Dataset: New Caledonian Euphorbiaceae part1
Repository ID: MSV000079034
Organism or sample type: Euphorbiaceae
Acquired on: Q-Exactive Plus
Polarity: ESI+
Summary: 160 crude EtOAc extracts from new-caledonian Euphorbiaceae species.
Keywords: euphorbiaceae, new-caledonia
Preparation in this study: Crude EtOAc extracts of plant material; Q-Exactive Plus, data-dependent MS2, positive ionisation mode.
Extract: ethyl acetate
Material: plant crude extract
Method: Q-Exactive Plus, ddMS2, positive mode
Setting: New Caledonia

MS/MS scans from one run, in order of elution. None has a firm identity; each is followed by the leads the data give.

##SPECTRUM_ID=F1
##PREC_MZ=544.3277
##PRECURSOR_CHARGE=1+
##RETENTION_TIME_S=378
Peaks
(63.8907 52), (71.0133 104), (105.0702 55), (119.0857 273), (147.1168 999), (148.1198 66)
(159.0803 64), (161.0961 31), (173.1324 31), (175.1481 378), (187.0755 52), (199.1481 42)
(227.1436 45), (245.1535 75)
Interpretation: By mass alone: 147.1168 C11H15+, 119.0857 C9H11+, 105.0702 C8H9+, 71.0133 C3H3O2+.

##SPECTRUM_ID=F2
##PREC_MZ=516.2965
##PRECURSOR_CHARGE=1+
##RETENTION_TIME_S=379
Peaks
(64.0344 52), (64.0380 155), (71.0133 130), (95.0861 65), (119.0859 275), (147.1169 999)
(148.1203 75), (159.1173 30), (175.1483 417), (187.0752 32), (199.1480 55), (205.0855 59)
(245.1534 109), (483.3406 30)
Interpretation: By mass alone: 147.1169 C11H15+, 119.0859 C9H11+, 95.0861 C7H11+, 71.0133 C3H3O2+.

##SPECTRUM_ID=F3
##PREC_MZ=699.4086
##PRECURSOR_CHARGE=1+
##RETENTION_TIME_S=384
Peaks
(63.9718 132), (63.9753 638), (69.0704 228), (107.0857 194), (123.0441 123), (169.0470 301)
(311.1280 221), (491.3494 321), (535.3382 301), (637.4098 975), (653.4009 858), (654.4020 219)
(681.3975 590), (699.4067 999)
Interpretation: By mass alone: 123.0441 C7H7O2+, 107.0857 C8H11+, 69.0704 C5H9+.

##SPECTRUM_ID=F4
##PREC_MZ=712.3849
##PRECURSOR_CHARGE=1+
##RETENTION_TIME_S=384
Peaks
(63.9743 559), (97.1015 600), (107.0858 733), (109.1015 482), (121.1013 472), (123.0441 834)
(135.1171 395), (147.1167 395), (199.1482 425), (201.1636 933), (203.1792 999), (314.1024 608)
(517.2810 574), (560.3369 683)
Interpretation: By mass alone: 147.1167 C11H15+, 135.1171 C10H15+, 123.0441 C7H7O2+, 109.1015 C8H13+, 107.0858 C8H11+, 97.1015 C7H13+.

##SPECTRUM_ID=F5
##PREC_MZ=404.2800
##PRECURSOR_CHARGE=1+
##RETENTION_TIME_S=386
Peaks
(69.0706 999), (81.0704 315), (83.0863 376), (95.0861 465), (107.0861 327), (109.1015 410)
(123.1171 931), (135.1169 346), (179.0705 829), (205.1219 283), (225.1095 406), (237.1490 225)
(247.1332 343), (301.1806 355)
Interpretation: By mass alone: 135.1169 C10H15+, 123.1171 C9H15+, 109.1015 C8H13+, 107.0861 C8H11+, 95.0861 C7H11+, 83.0863 C6H11+, 81.0704 C6H9+, 69.0706 C5H9+.

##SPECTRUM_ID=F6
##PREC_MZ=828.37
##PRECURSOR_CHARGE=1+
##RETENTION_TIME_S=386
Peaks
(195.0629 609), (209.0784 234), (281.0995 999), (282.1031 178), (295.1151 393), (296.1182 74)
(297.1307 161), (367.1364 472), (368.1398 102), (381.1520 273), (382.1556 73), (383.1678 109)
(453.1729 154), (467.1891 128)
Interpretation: Ion formula probably C38H60NaO18+. What was isolated is the M+1 isotope of that ion.

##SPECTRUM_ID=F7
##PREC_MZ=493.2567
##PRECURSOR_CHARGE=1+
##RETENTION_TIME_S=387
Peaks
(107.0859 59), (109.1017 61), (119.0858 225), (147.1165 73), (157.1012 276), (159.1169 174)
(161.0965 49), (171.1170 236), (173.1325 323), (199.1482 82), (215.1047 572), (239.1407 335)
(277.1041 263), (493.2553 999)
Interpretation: By mass alone: 173.1325 C13H17+, 171.1170 C13H15+, 159.1169 C12H15+, 157.1012 C12H13+, 147.1165 C11H15+, 119.0858 C9H11+, 109.1017 C8H13+, 107.0859 C8H11+.

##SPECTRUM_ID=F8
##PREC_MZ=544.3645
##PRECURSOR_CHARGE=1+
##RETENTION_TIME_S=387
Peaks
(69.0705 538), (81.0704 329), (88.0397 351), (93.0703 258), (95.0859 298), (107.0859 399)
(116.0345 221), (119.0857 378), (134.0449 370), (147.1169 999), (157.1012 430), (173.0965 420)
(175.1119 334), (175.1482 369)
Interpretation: By mass alone: 157.1012 C12H13+, 147.1169 C11H15+, 119.0857 C9H11+, 116.0345 C4H6NO3+, 107.0859 C8H11+, 95.0859 C7H11+, 93.0703 C7H9+, 88.0397 C3H6NO2+, 81.0704 C6H9+, 69.0705 C5H9+.

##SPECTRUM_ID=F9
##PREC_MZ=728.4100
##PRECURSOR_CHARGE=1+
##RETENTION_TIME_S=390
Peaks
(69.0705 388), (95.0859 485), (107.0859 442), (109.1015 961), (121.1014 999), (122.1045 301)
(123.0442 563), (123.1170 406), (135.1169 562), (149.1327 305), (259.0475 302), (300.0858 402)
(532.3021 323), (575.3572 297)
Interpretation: By mass alone: 149.1327 C11H17+, 135.1169 C10H15+, 123.1170 C9H15+, 123.0442 C7H7O2+, 109.1015 C8H13+, 107.0859 C8H11+, 95.0859 C7H11+, 69.0705 C5H9+.

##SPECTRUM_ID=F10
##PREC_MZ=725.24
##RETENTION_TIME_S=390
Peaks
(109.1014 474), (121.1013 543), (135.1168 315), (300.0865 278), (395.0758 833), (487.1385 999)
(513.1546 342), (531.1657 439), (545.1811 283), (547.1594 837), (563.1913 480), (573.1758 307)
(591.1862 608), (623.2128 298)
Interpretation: By mass alone: 135.1168 C10H15+, 109.1014 C8H13+.

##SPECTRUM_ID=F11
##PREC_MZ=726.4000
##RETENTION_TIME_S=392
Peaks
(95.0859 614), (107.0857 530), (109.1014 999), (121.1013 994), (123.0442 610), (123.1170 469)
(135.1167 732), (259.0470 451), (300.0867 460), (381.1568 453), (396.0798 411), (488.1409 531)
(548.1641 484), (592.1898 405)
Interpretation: By mass alone: 135.1167 C10H15+, 123.1170 C9H15+, 123.0442 C7H7O2+, 109.1014 C8H13+, 107.0857 C8H11+, 95.0859 C7H11+.

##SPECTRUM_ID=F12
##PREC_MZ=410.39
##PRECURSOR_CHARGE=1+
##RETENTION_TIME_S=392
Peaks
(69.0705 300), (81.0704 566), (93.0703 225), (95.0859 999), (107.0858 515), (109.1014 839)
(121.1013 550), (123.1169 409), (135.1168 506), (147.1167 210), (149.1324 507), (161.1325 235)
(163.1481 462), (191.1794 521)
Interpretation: By mass alone: 163.1481 C12H19+, 161.1325 C12H17+, 149.1324 C11H17+, 147.1167 C11H15+, 135.1168 C10H15+, 123.1169 C9H15+, 109.1014 C8H13+, 107.0858 C8H11+, 95.0859 C7H11+, 93.0703 C7H9+, 81.0704 C6H9+, 69.0705 C5H9+.

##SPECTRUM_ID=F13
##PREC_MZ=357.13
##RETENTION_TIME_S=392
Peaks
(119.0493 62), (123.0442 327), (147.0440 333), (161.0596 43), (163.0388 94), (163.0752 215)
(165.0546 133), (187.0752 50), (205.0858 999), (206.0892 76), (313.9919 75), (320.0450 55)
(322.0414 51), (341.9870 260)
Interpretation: By mass alone: 123.0442 C7H7O2+.

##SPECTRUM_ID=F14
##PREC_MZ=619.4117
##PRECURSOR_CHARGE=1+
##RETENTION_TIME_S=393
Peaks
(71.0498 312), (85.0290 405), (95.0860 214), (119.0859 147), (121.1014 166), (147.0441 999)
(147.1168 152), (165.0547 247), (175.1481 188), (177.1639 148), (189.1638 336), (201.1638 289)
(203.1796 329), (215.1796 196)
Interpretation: By mass alone: 147.1168 C11H15+, 119.0859 C9H11+, 95.0860 C7H11+, 85.0290 C4H5O2+, 71.0498 C4H7O+.

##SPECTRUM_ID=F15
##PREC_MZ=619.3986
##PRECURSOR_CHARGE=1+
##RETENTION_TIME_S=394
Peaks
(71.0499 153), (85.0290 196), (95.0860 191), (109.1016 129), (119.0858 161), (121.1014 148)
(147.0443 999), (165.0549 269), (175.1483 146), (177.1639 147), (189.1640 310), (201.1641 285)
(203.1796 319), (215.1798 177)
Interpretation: By mass alone: 119.0858 C9H11+, 109.1016 C8H13+, 95.0860 C7H11+, 85.0290 C4H5O2+, 71.0499 C4H7O+.

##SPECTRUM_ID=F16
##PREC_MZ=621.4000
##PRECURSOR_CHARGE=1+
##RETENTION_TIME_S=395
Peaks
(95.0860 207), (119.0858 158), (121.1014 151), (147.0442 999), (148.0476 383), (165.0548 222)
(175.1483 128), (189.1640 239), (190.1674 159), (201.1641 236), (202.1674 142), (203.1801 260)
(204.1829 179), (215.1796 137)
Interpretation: By mass alone: 119.0858 C9H11+, 95.0860 C7H11+.

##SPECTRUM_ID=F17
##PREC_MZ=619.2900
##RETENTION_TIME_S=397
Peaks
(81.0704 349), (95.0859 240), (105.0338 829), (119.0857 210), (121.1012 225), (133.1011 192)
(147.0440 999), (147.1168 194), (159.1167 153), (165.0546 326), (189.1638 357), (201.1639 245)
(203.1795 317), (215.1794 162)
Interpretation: By mass alone: 159.1167 C12H15+, 147.1168 C11H15+, 133.1011 C10H13+, 119.0857 C9H11+, 95.0859 C7H11+, 81.0704 C6H9+.

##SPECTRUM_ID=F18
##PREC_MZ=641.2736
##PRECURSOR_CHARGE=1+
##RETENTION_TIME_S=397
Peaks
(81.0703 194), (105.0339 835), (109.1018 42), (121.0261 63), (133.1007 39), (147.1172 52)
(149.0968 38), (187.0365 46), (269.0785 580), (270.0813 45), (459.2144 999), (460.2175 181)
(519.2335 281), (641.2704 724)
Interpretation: By mass alone: 147.1172 C11H15+, 81.0703 C6H9+.

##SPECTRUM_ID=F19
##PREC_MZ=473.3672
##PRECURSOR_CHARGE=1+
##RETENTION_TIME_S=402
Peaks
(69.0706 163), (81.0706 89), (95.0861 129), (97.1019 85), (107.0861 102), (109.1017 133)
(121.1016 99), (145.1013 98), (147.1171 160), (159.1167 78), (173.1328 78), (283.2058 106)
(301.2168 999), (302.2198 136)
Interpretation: By mass alone: 173.1328 C13H17+, 159.1167 C12H15+, 147.1171 C11H15+, 145.1013 C11H13+, 109.1017 C8H13+, 107.0861 C8H11+, 97.1019 C7H13+, 95.0861 C7H11+, 81.0706 C6H9+, 69.0706 C5H9+.

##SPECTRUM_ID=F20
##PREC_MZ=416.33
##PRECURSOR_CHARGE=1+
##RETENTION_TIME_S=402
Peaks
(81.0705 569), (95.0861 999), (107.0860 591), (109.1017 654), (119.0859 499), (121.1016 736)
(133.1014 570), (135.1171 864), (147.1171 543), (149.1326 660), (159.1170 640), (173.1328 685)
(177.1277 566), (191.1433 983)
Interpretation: By mass alone: 173.1328 C13H17+, 159.1170 C12H15+, 149.1326 C11H17+, 147.1171 C11H15+, 135.1171 C10H15+, 133.1014 C10H13+, 119.0859 C9H11+, 109.1017 C8H13+, 107.0860 C8H11+, 95.0861 C7H11+, 81.0705 C6H9+.

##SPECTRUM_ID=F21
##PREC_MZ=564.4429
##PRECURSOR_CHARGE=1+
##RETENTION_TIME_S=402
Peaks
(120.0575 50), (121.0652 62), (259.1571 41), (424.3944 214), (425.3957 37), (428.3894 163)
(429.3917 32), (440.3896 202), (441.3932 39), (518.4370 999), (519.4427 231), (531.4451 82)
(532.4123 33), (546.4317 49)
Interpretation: By mass alone: 121.0652 C8H9O+.

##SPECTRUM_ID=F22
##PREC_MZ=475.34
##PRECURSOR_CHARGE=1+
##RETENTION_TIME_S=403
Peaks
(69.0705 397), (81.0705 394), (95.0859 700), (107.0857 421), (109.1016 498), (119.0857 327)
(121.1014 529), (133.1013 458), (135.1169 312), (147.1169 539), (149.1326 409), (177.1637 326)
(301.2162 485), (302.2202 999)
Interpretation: By mass alone: 149.1326 C11H17+, 147.1169 C11H15+, 135.1169 C10H15+, 133.1013 C10H13+, 119.0857 C9H11+, 109.1016 C8H13+, 107.0857 C8H11+, 95.0859 C7H11+, 81.0705 C6H9+, 69.0705 C5H9+.

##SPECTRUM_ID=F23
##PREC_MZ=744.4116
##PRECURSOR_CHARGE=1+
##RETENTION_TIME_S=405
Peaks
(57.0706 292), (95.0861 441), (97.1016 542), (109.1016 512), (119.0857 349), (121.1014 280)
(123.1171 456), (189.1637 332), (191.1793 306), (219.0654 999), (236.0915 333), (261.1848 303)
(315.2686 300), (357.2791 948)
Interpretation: By mass alone: 123.1171 C9H15+, 119.0857 C9H11+, 109.1016 C8H13+, 97.1016 C7H13+, 95.0861 C7H11+, 57.0706 C4H9+.

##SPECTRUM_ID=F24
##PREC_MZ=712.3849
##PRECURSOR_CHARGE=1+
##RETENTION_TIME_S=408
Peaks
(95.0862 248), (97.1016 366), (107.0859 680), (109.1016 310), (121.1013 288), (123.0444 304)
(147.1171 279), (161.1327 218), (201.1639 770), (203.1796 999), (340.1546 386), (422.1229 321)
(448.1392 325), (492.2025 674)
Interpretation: By mass alone: 161.1327 C12H17+, 147.1171 C11H15+, 123.0444 C7H7O2+, 109.1016 C8H13+, 107.0859 C8H11+, 97.1016 C7H13+, 95.0862 C7H11+.

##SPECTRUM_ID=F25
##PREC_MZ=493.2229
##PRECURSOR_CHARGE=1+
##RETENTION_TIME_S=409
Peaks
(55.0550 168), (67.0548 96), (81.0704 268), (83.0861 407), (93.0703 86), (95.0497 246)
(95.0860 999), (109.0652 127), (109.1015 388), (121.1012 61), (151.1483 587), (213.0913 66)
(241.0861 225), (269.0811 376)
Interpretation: By mass alone: 151.1483 C11H19+, 109.1015 C8H13+, 109.0652 C7H9O+, 95.0860 C7H11+, 95.0497 C6H7O+, 93.0703 C7H9+, 83.0861 C6H11+, 81.0704 C6H9+, 67.0548 C5H7+, 55.0550 C4H7+.

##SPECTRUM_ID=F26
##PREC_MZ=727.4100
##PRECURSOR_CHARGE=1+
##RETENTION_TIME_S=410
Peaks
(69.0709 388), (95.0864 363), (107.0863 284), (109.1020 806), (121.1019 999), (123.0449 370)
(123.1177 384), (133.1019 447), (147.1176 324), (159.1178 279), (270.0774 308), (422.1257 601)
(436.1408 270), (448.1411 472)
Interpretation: By mass alone: 147.1176 C11H15+, 133.1019 C10H13+, 123.1177 C9H15+, 123.0449 C7H7O2+, 109.1020 C8H13+, 107.0863 C8H11+.

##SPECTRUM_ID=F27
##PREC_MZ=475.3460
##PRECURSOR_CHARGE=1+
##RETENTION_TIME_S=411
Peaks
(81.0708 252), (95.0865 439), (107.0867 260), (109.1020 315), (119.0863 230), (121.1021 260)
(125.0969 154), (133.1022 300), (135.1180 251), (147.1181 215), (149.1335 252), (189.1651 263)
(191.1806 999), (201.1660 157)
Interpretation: By mass alone: 125.0969 C8H13O+, 119.0863 C9H11+, 109.1020 C8H13+.

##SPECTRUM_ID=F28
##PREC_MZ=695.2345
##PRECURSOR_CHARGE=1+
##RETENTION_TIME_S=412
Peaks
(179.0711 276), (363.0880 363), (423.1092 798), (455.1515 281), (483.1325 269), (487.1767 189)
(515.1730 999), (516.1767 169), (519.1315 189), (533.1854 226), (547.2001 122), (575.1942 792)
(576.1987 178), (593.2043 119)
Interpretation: Not annotated.

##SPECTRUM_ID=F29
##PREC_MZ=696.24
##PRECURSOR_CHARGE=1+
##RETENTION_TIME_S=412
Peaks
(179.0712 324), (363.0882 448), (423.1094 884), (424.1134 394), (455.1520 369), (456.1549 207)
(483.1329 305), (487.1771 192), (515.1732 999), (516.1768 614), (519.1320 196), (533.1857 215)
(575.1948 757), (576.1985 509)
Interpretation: Ion formula probably C36H39O14+. What was isolated is the M+1 isotope of that ion.
